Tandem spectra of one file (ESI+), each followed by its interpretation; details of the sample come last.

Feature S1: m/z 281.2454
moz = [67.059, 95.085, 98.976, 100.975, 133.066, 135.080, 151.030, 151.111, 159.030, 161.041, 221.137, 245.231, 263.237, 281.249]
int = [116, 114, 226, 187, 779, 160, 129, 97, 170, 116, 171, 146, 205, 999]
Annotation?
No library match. Formula: undetermined. Low-mass fragments fit 95.085 C7H11+. tR 1.0 min.

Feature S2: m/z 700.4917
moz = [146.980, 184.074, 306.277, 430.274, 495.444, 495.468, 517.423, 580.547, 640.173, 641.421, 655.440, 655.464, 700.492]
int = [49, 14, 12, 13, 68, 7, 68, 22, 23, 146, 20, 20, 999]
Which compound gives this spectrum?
Tentatively the lipid PC 28:0 (C36H72NO8P, [M+Na]+). tR 5.3 min.
Annotated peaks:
- 306.277 C18H37NNaO+
- 430.274 C22H41NO5P+
- 641.421 C33H63NaO8P+
- 655.464 C35H69NaO7P+
- 700.492 C36H72NNaO8P+ precursor

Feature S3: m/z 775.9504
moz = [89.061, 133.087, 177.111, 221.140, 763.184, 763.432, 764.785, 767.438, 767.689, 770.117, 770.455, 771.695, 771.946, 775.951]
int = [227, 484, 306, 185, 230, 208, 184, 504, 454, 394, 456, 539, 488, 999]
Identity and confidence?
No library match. Formula: undetermined. Low-mass fragments fit 133.087 C6H13O3+, 89.061 C4H9O2+. Often a marker: 133.087 (polyethylene glycol unit), 89.061 (polyethylene glycol unit); isomers are possible. tR 0.3 min.

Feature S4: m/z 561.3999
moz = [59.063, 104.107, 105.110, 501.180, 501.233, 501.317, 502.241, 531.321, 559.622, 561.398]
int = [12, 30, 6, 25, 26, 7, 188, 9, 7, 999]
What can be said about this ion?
Tentative composition C28H58NaO9+. This ion alone may not settle the call. tR 1.7 min.

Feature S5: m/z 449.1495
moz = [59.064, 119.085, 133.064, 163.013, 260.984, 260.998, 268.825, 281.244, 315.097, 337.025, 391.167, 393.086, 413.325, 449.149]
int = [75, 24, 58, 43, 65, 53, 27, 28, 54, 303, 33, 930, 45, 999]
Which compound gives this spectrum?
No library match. Ranked ion formulas (unconfirmed): C20H25N4O6S+ 0.16. Losses from the precursor: C4H8 to 393.086. tR 0.9 min.

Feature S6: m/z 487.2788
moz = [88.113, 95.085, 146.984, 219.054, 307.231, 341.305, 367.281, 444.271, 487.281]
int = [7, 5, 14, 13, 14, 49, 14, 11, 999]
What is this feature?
Tentative composition C23H45NaO7P+. Possibly formed in the source. tR 2.3 min.
Annotated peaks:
- 95.085 C7H11+
- 146.984 C4H4O4P+
- 341.305 C21H41O3+
- 367.281 C20H40NaO4+
- 487.281 C23H45NaO7P+ precursor

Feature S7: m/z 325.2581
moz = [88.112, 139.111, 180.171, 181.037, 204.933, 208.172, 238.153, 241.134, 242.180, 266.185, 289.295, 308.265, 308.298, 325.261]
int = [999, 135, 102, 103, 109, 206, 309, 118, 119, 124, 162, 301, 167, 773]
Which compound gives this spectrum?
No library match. Formula: undetermined. Losses from the precursor: C3H9N to 266.185. Low-mass fragments fit 88.112 C5H14N+. tR 3.0 min.

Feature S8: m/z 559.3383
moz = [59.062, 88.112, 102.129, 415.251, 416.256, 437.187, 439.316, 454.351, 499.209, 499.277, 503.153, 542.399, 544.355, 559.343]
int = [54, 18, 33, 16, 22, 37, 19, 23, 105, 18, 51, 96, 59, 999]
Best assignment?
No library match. Formula: undetermined. Low-mass fragments fit 88.112 C5H14N+. tR 0.9 min.

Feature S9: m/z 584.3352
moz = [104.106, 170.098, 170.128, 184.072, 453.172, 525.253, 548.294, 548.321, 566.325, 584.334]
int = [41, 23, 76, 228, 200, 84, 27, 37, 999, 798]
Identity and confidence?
Tentatively the lipid LPC 22:6;O (C30H50NO8P, [M+H]+). tR 0.7 min.
Annotated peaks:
- 184.072 C9H12O4+•
- 566.325 C30H49NO7P+
- 584.334 C30H51NO8P+ precursor

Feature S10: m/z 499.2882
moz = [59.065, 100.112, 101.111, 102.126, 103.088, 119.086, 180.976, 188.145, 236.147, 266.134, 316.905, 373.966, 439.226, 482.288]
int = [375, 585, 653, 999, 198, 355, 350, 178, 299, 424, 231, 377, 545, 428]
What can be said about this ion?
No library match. Formula: undetermined. Low-mass fragments fit 119.086 C9H11+, 103.088 C4H11N2O+, 100.112 C6H14N+. tR 1.0 min.

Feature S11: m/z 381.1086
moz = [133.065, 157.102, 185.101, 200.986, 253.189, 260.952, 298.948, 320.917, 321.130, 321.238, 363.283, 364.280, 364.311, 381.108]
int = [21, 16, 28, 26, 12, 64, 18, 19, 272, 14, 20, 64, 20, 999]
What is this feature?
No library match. Ranked ion formulas (unconfirmed): C15H20F3N2O4S+ 0.93. Top candidate: [M+H]+ of C15H19F3N2O4S. Under C15H20F3N2O4S+: fragments: 321.130 C15H20F3O4+, 185.101 C10H17OS+, 133.065 C9H9O+. tR 0.9 min.

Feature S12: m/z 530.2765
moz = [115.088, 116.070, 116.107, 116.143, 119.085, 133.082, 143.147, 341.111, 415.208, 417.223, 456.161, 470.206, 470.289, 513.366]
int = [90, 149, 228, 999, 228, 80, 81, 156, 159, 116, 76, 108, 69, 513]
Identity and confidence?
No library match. Formula: undetermined. Low-mass fragments fit 116.143 C7H18N+, 116.070 C5H10NO2+. tR 0.6 min.

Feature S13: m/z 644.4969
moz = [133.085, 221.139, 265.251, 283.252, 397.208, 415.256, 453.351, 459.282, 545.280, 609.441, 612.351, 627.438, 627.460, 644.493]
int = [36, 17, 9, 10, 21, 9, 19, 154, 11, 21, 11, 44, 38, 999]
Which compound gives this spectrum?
Tentative composition C32H70NO11+. tR 3.1 min.
Annotated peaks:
- 133.085 C6H13O3+
- 221.139 C10H21O5+
- 265.251 C18H33O+
- 415.256 C18H39O10+
- 459.282 C20H43O11+
- 644.493 C32H70NO11+ precursor
Structure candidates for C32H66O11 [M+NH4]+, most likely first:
- CCCCCCCCCCCCOCCOCCOCCOCCOCCOCCOCCOCCOCCOCCO, p=40%
- other, p=60%

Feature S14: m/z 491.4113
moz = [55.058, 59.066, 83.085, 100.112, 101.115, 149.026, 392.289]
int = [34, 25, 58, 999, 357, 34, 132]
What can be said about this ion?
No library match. Formula: undetermined. Low-mass fragments fit 100.112 C6H14N+, 83.085 C6H11+. tR 7.9 min.

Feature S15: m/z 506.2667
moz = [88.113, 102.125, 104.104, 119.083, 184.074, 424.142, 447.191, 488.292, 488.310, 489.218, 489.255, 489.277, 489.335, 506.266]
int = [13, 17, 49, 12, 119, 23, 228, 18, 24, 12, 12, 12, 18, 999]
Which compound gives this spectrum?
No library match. Formula: undetermined. Losses from the precursor: C3H9N to 447.191. Low-mass fragments fit 88.113 C5H14N+. tR 1.0 min.

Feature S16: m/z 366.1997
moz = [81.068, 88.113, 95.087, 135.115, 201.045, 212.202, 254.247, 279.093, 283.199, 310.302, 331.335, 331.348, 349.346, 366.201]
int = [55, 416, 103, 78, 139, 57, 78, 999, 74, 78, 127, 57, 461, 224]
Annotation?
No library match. Formula: undetermined. Low-mass fragments fit 95.087 C7H11+, 88.113 C5H14N+. tR 5.3 min.

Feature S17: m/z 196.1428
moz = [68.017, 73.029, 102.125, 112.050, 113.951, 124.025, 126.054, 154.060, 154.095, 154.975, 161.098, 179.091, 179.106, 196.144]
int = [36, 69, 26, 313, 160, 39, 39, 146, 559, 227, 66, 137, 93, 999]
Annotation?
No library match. Formula: undetermined. Losses from the precursor: C3H6 to 154.095. tR 0.1 min.

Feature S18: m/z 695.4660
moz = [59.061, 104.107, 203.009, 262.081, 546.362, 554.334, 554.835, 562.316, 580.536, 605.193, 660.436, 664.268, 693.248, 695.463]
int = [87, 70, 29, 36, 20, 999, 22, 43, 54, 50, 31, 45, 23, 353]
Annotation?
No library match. Formula: undetermined. Low-mass fragments fit 104.107 C5H14NO+, 59.061 C2H7N2+. tR 2.4 min.

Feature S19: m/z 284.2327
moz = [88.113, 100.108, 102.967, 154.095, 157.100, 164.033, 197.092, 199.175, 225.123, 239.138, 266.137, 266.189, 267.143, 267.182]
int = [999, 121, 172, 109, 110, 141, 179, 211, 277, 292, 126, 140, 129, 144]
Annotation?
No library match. Formula: undetermined. Low-mass fragments fit 88.113 C5H14N+. tR 0.1 min.

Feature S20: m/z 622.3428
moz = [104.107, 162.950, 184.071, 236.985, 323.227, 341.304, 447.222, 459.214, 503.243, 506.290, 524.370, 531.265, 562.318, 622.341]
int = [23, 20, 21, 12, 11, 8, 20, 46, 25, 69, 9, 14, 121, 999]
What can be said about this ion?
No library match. Formula: undetermined. Losses from the precursor: C2H4O2 to 562.318. Low-mass fragments fit 104.107 C5H14NO+. Often a marker: 104.107 (choline); isomers are possible. tR 2.2 min.

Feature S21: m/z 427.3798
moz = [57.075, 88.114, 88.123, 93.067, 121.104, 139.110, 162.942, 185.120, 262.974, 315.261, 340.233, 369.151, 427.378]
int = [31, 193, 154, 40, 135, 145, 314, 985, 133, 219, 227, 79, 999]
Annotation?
Tentative composition C26H51O4+. This spectrum alone may not be enough to confirm it. tR 8.0 min.

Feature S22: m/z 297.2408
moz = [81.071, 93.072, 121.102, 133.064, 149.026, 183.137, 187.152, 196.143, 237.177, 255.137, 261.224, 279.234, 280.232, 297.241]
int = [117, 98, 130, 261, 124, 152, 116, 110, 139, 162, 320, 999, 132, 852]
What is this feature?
Ion formula C18H33O3+; adduct and structure open. A better scan would help confirm this. tR 0.7 min.
Annotated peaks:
- 81.071 C6H9+
- 121.102 C9H13+
- 133.064 C9H9O+
- 183.137 C11H19O2+
- 279.234 C18H31O2+
- 297.241 C18H33O3+ precursor

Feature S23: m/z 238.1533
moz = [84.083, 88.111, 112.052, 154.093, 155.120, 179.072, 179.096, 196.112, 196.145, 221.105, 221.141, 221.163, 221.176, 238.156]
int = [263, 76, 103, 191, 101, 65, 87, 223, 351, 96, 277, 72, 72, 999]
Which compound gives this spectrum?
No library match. Formula: undetermined. Low-mass fragments fit 88.111 C5H14N+. tR 1.9 min.

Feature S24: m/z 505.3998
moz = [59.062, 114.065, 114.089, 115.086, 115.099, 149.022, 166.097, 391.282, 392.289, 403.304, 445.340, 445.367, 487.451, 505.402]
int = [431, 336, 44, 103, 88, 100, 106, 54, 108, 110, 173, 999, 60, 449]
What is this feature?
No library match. Formula: undetermined. Low-mass fragments fit 115.086 C5H11N2O+, 114.065 C4H8N3O+. tR 5.3 min.

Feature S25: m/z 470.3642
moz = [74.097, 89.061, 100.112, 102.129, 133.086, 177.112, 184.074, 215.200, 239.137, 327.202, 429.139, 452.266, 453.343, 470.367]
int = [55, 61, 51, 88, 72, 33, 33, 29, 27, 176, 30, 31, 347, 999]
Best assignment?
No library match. Formula: undetermined. Low-mass fragments fit 102.129 C6H16N+, 100.112 C6H14N+, 74.097 C4H12N+. tR 0.9 min.

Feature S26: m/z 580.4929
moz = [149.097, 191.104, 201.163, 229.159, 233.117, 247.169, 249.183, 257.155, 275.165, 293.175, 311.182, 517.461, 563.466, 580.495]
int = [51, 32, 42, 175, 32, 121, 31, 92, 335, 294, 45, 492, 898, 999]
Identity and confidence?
Ion C35H66NO5+, likely [M+NH4]+ of C35H62O5; structure open. tR 6.7 min.
Annotated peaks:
- 149.097 C10H13O+
- 201.163 C15H21+
- 229.159 C16H21O+
- 247.169 C16H23O2+
- 257.155 C17H21O2+
- 275.165 C17H23O3+
- 293.175 C17H25O4+
- 517.461 C34H61O3+
- 563.466 C35H63O5+
- 580.495 C35H66NO5+ precursor

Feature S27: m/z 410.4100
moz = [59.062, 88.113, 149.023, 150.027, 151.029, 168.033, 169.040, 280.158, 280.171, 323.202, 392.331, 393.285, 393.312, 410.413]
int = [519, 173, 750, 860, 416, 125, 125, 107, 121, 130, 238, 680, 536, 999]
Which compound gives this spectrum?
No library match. Formula: undetermined. Low-mass fragments fit 88.113 C5H14N+. tR 5.3 min.

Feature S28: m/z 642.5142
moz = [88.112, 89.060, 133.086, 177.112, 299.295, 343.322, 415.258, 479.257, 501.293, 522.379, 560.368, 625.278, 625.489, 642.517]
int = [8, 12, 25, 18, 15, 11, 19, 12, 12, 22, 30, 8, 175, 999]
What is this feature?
Tentatively CCCCCCCCCCCCCCCOCCOCCOCCOCCOCCOCCOCCOCCOCCO or a related isomer (C33H68O10, [M+NH4]+). tR 2.8 min.
Annotated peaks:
- 89.060 C4H9O2+
- 133.086 C6H13O3+
- 177.112 C8H17O4+
- 299.295 C19H39O2+
- 343.322 C21H43O3+
- 625.489 C33H69O10+
- 642.517 C33H72NO10+ precursor
Structure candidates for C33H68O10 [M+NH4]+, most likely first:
- CCCCCCCCCCCCCCCOCCOCCOCCOCCOCCOCCOCCOCCOCCO, p=61%
- other, p=39%

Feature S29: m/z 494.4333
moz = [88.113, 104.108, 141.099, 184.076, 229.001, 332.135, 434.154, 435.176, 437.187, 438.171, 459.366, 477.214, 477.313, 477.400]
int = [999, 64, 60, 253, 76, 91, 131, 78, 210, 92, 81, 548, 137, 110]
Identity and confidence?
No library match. Formula: undetermined. Low-mass fragments fit 104.108 C5H14NO+, 88.113 C5H14N+. tR 1.8 min.

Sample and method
Sample origin: Rattus norvegicus
Time: 4 week of age
Treatment: untrained control
Method: RP LC-QTOF
Strain: high capacity runner (HCR)
Sex: Male
Material: plasma
Data set: Metabolomics Workbench ST000759 - GNPS - Age and exercise effect on metabolomics in rats
Repository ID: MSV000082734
